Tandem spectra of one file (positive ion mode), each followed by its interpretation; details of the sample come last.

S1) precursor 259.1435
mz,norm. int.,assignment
115.0528,54,C9H7+
117.0666,128,C4H9N2O2+
119.0856,57,C9H11+
122.0545,107,
138.0913,169,C8H12NO+
147.0776,143,
157.0704,59,
161.0964,69,C11H13O+
171.1106,68,
174.1157,126,
175.0892,90,
175.1208,56,
184.0752,64,
186.1256,65,
187.0828,112,
187.1220,123,C12H15N2+
188.0901,77,
188.1237,180,
189.1004,161,C11H13N2O+
190.0861,64,C11H12NO2+
200.1191,122,
201.0942,86,
203.1165,192,C12H15N2O+
203.1537,299,C13H19N2+
204.1508,113,
214.1178,126,
215.0458,63,
215.0824,69,C12H11N2O2+
215.1171,99,C13H15N2O+
216.1290,211,
228.1093,135,
229.0853,111,
230.1077,101,
231.1487,999,C14H19N2O+
232.1469,135,
259.1452,505,precursor
What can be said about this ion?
Ion formula probably C15H19N2O2+. Elutes at 4.0 min.

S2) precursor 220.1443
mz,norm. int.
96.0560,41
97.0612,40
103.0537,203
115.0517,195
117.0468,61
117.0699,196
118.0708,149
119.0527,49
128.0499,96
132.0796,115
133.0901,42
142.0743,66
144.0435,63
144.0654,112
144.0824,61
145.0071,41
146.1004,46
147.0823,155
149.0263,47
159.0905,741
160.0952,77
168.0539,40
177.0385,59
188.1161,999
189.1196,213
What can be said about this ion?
Small ions: 117.0699 C9H9+, 103.0537 C8H7+. Formula candidates: C12H18N3O+ (45% of fragment height). Elutes at 4.0 min.

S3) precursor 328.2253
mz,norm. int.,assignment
100.1117,941,C6H14N+
107.0843,99,C8H11+
109.0654,59,C7H9O+
111.0719,84,
113.0936,68,
115.0383,236,
117.0733,124,
119.0825,83,
121.0662,64,
121.1030,106,
124.0506,60,
135.0796,436,C9H11O+
141.0692,61,C11H9+
152.0603,81,
153.0669,211,
161.1299,62,
162.1296,70,
171.0730,63,
175.1129,73,
191.1785,107,C14H23+
193.1008,61,
198.1107,138,
201.1681,79,
212.0857,60,
215.0193,77,
219.1796,94,
228.0852,147,
230.1434,61,
233.0285,149,
234.0463,69,
239.1220,64,
250.9713,77,
251.0365,142,
271.1401,81,
298.9174,62,
328.2267,999,precursor
Identity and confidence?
Likely formula C21H29NO2 ([M+H]+, ion C21H30NO2+). Elutes at 4.4 min.
Possible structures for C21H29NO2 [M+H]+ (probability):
COc1ccccc1CCc1ccccc1OCCCCN(C)C, p=0.23
1-[4-[2-(diethylamino)ethoxy]phenyl]-1-phenylpropan-1-ol, CCN(CC)CCOc1ccc(C(O)(CC)c2ccccc2)cc1, p=0.03
something else, p=0.74

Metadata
Source given for the study: animalia
Instrument: maXis
Preparation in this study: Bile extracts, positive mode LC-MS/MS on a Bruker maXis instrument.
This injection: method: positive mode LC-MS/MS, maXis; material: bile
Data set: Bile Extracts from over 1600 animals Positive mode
Tags: Bile Acids, Animals, Bile Salts
MassIVE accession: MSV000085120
